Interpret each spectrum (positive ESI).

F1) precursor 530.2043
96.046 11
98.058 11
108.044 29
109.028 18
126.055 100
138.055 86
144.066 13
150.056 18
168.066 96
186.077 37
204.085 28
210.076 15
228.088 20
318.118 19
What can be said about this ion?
By mass alone: 168.066 C8H10NO3+, 138.055 C7H8NO2+. Observed at 132 s.

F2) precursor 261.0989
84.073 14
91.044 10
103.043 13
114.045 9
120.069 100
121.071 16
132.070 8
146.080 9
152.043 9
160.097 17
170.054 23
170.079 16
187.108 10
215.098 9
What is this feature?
By mass alone: 160.097 C7H14NO3+, 146.080 C6H12NO3+. Observed at 152 s.

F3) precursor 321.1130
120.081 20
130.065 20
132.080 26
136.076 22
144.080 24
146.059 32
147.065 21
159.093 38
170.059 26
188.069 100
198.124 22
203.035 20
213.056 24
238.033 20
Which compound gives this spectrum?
By mass alone: 136.076 C8H10NO+, 130.065 C9H8N+, 120.081 C8H10N+. Often a marker: 136.076 (tyrosine immonium), 130.065 (indole methylene), 120.081 (phenylalanine immonium); isomers are possible. Observed at 118 s.

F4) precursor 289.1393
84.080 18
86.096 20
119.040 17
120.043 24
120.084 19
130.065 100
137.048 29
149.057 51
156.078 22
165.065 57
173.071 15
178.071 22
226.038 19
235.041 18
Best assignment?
By mass alone: 86.096 C5H12N+, 84.080 C5H10N+. Often a marker: 86.096 (leucine or isoleucine immonium), 84.080 (lysine or pipecolate immonium); isomers are possible. Observed at 133 s.

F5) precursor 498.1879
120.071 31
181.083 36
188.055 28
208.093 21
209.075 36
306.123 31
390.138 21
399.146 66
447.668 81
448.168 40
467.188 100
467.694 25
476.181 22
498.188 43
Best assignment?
Unknown. Observed at 192 s.

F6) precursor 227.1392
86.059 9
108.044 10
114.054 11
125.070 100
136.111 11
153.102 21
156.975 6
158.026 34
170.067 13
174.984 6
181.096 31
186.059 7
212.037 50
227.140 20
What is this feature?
Losses from the precursor: C2H6O to 181.096. Likely formula C11H18N2O3 ([M+H]+, ion C11H19N2O3+). A better scan would help confirm this. Observed at 118 s.

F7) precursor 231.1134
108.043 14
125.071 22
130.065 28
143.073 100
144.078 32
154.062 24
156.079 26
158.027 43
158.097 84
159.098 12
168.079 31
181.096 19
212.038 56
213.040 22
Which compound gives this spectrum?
Composition C13H15N2O2+; not identified further. A better scan would help confirm this. Observed at 114 s.

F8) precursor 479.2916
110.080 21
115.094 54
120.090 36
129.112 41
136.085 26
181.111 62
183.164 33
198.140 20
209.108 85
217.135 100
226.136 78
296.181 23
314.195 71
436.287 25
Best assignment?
Losses from the precursor: HNCO to 436.287. Observed at 198 s.

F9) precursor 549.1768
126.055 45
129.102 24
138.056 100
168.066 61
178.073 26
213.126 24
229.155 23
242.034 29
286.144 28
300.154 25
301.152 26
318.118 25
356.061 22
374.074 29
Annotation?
By mass alone: 168.066 C8H10NO3+, 138.056 C7H8NO2+, 126.055 C6H8NO2+. Observed at 130 s.

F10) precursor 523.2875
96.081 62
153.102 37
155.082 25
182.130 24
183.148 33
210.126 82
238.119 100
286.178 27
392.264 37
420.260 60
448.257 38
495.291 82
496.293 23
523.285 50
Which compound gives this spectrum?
Losses from the precursor: CO to 495.291, C2H5NO2 to 448.257. By mass alone: 96.081 C6H10N+. Observed at 128 s.

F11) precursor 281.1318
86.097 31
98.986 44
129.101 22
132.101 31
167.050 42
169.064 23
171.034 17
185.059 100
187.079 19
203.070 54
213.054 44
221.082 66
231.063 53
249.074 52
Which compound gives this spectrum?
By mass alone: 86.097 C5H12N+. Often a marker: 86.097 (leucine or isoleucine immonium); isomers are possible. Observed at 111 s.

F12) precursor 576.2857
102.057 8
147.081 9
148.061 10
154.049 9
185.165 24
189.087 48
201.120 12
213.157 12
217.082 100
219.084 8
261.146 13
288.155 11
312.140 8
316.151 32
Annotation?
Assigned ions: 217.082 C8H13N2O5+, 189.087 C7H13N2O4+. Likely formula C24H41N5O11 ([M+H]+, ion C24H42N5O11+). Observed at 121 s.
Structure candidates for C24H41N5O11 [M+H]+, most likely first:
  CC(C)CC(NC(=O)C(NC(=O)C(NC(=O)C(N)CC(=O)O)C(C)O)C(C)C)C(=O)NC(CCC(=O)O)C(=O)O: 18%
  none of these: 82%

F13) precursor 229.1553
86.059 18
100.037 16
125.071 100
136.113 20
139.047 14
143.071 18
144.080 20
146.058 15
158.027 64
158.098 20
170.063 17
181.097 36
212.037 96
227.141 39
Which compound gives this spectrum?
Best ion formula, uncertain: C11H21N2O3+. A better scan would help confirm this. Some main peaks are unassigned, so the spectrum may be mixed. Observed at 125 s.

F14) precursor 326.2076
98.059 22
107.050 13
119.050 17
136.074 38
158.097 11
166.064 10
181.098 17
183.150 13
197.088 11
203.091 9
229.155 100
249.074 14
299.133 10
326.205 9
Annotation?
Likely formula C16H27N3O4 ([M+H]+, ion C16H28N3O4+). A better scan would help confirm this. Observed at 115 s.
Structure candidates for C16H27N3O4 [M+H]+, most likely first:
  Pro-Pro-Ile, CCC(C)C(NC(=O)C1CCCN1C(=O)C1CCCN1)C(=O)O: 14%
  Pro-Pro-Leu, CC(C)CC(NC(=O)C1CCCN1C(=O)C1CCCN1)C(=O)O: 13%
  CC(C)C(NC(=O)C1CCN(C(=O)C2CCCN2)CC1)C(=O)O: 5%
  none of these: 68%

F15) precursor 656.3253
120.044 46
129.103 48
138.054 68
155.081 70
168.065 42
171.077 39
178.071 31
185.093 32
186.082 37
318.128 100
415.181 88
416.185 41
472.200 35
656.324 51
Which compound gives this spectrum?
By mass alone: 129.103 C6H13N2O+. Observed at 133 s.

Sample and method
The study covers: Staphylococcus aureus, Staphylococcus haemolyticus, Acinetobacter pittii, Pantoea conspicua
Mass spectrometer: maXis
Preparation in this study: 50% MeOH extraction of bacterial isolates; C18 reversed-phase UHPLC, Bruker maXis Impact QTOF, positive mode LC-MS/MS, 5 uL injection.
Material: bacterial isolate extract
Method: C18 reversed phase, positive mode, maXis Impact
Extract: 50% methanol
Project: Metabolome vs Metagenome Project
MassIVE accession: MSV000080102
